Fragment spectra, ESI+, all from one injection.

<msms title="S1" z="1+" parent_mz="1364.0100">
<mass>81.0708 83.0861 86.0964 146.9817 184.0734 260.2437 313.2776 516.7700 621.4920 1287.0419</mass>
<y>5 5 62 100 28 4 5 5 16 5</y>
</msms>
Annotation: Low-mass fragments fit 86.0964 C5H12N+, 81.0708 C6H9+. Observed at 6.2 min.

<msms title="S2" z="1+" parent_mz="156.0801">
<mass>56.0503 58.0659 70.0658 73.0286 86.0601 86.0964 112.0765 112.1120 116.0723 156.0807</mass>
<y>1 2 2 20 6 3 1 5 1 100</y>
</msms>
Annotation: Low-mass fragments fit 56.0503 C3H6N+. Observed at 6.2 min.

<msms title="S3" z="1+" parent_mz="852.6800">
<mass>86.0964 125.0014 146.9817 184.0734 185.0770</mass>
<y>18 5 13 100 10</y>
<annotation>"C5H12N+" "" "" "C5H15NO4P+" ""</annotation>
</msms>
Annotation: A weak lead: PC O-42:4, C50H94NO7P, [M+H]+. Estimated probability 0.68. Observed at 6.6 min.

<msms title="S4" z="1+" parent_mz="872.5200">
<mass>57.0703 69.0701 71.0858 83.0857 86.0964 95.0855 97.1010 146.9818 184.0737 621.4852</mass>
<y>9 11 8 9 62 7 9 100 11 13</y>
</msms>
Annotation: Low-mass fragments fit 97.1010 C7H13+, 95.0855 C7H11+, 86.0964 C5H12N+, 83.0857 C6H11+, 71.0858 C5H11+, 69.0701 C5H9+, 57.0703 C4H9+. Observed at 6.9 min.

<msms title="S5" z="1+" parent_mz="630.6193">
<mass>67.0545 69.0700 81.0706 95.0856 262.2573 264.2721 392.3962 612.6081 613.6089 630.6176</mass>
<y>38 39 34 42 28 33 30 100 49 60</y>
<annotation>"C5H7+" "C5H9+" "C6H9+" "C7H11+" "" "" "" "C42H78NO+ (H2O lost)" "" "C42H80NO2+ (precursor)"</annotation>
</msms>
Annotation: A weak lead: Cer 42:2;O2, C42H81NO3, [M+H-H2O]+. Estimated probability 0.65. Observed at 7.0 min.

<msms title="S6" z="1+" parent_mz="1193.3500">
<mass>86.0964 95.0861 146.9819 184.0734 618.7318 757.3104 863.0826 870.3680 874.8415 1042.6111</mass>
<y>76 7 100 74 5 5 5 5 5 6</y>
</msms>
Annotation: Low-mass fragments fit 95.0861 C7H11+, 86.0964 C5H12N+. Observed at 7.0 min.

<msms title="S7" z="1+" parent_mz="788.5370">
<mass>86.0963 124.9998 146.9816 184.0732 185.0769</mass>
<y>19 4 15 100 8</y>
<annotation>"C5H12N+" "C2H6O4P+" "" "C5H15NO4P+" ""</annotation>
</msms>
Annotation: Probably PS 36:2, C42H78NO10P, as [M+H]+. Estimated probability 0.85. Observed at 7.1 min.

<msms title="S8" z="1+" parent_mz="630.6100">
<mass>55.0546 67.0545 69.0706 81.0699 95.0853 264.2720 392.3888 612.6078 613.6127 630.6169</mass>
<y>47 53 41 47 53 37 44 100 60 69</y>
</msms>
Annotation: Low-mass fragments fit 95.0853 C7H11+, 81.0699 C6H9+, 69.0706 C5H9+, 67.0545 C5H7+, 55.0546 C4H7+. Observed at 7.4 min.

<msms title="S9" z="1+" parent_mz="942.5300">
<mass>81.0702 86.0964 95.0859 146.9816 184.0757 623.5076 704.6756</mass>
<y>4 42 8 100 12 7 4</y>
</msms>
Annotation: Low-mass fragments fit 95.0859 C7H11+, 86.0964 C5H12N+. Observed at 7.4 min.

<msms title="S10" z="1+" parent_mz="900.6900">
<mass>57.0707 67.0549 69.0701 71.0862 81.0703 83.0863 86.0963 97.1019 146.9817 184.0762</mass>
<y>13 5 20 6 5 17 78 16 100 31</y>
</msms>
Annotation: Low-mass fragments fit 97.1019 C7H13+, 86.0963 C5H12N+, 83.0863 C6H11+, 81.0703 C6H9+, 71.0862 C5H11+, 69.0701 C5H9+, 67.0549 C5H7+, 57.0707 C4H9+. Observed at 7.4 min.

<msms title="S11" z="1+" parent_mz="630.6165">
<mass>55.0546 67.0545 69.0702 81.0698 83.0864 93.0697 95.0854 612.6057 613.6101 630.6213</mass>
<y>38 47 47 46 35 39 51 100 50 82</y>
<annotation>"C4H7+" "C5H7+" "C5H9+" "C6H9+" "C6H11+" "C7H9+" "C7H11+" "C42H78NO+ (H2O lost)" "" "C42H80NO2+ (precursor)"</annotation>
</msms>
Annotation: A weak lead: Cer 42:2;O2, C42H81NO3, [M+H-H2O]+. Estimated probability 0.65. Observed at 7.6 min.

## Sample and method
Organism: Homo sapiens
Acquired on: Q Exactive
Preparation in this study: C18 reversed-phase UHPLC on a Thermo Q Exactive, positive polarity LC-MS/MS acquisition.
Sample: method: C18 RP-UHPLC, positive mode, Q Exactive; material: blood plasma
Study: ONR HumanStudy
